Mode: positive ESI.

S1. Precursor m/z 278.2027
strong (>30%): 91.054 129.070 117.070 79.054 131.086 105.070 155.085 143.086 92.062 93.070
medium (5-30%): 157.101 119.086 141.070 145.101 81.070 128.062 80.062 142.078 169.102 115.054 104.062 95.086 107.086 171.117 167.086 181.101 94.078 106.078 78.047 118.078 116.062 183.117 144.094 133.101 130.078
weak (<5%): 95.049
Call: Unassigned. Retention time: 11.5 min.

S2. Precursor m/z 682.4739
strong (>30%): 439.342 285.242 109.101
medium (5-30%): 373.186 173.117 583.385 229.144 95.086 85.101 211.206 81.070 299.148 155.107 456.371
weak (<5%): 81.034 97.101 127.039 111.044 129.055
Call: Low-mass fragments fit 173.117 C9H17O3+, 155.107 C9H15O2+, 109.101 C8H13+, 95.086 C7H11+, 85.101 C6H13+, 81.070 C6H9+. Retention time: 11.1 min.

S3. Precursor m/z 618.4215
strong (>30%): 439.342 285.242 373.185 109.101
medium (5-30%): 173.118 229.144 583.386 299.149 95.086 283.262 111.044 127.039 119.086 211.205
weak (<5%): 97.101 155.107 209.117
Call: Low-mass fragments fit 173.118 C9H17O3+, 127.039 C6H7O3+, 119.086 C9H11+, 111.044 C6H7O2+, 109.101 C8H13+, 95.086 C7H11+. Retention time: 11.5 min.

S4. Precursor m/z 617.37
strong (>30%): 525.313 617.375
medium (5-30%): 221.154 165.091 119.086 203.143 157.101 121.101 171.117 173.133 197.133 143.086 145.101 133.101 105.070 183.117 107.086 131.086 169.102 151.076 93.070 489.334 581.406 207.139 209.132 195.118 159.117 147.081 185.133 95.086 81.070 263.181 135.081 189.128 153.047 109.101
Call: Low-mass fragments fit 173.133 C13H17+, 171.117 C13H15+, 169.102 C13H13+, 159.117 C12H15+, 151.076 C9H11O2+, 143.086 C11H11+, 135.081 C9H11O+, 131.086 C10H11+, 121.101 C9H13+, 119.086 C9H11+, 109.101 C8H13+, 107.086 C8H11+, 105.070 C8H9+, 95.086 C7H11+, 93.070 C7H9+, 81.070 C6H9+. Retention time: 10.9 min.

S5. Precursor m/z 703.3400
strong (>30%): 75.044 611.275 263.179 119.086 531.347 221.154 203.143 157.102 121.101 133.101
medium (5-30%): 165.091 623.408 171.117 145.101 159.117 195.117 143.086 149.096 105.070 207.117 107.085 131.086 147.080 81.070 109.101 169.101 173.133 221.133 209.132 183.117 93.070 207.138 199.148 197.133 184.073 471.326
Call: Low-mass fragments fit 173.133 C13H17+, 171.117 C13H15+, 169.101 C13H13+, 165.091 C10H13O2+, 159.117 C12H15+, 149.096 C10H13O+, 143.086 C11H11+, 131.086 C10H11+, 121.101 C9H13+, 119.086 C9H11+, 109.101 C8H13+, 107.085 C8H11+, 105.070 C8H9+, 93.070 C7H9+, 81.070 C6H9+, 75.044 C3H7O2+. Retention time: 10.8 min.

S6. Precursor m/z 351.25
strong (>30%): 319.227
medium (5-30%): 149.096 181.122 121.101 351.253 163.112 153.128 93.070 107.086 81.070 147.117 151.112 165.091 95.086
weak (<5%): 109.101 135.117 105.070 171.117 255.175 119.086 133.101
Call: Low-mass fragments fit 153.128 C10H17O+, 151.112 C10H15O+, 149.096 C10H13O+, 147.117 C11H15+, 121.101 C9H13+, 107.086 C8H11+, 95.086 C7H11+, 93.070 C7H9+, 81.070 C6H9+. Retention time: 10.6 min.

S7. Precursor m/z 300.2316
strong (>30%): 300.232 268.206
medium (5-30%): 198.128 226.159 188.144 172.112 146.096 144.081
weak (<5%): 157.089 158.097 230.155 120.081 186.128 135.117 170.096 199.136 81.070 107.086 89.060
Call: Low-mass fragments fit 172.112 C12H14N+, 170.096 C12H12N+, 158.097 C11H12N+, 146.096 C10H12N+, 144.081 C10H10N+, 135.117 C10H15+, 120.081 C8H10N+. Retention time: 11.1 min.

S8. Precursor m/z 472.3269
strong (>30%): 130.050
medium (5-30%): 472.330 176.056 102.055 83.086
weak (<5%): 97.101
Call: Low-mass fragments fit 130.050 C5H8NO3+, 102.055 C4H8NO2+, 83.086 C6H11+. Retention time: 11.0 min.

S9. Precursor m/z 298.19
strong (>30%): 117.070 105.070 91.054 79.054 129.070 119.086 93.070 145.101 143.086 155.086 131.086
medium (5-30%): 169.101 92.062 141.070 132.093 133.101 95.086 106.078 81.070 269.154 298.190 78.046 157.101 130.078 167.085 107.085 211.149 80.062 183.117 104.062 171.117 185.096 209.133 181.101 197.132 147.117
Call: Low-mass fragments fit 171.117 C13H15+, 169.101 C13H13+, 155.086 C12H11+, 147.117 C11H15+, 143.086 C11H11+, 141.070 C11H9+, 131.086 C10H11+, 129.070 C10H9+, 119.086 C9H11+, 117.070 C9H9+, 107.085 C8H11+, 105.070 C8H9+, 95.086 C7H11+, 93.070 C7H9+, 91.054 C7H7+, 81.070 C6H9+, 79.054 C6H7+. Possible markers: 91.054 (benzyl or tropylium). Retention time: 10.8 min.

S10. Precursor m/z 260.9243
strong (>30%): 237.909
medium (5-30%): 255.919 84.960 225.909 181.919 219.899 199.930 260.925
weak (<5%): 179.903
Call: Likely inorganic or metal-containing ion. Estimated probability 0.80. Retention time: 13.3 min.

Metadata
Source given for the study: environmental samples
Acquired on: Q Exactive
Study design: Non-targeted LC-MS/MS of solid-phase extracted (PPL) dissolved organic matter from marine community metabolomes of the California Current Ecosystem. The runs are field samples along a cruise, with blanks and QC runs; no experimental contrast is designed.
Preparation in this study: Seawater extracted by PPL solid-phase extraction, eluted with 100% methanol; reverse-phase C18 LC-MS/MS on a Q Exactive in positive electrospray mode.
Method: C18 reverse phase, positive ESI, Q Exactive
Material: seawater dissolved organic matter
Latitude and longitude as deposited: 34.85 N, 121.45 W
Extract: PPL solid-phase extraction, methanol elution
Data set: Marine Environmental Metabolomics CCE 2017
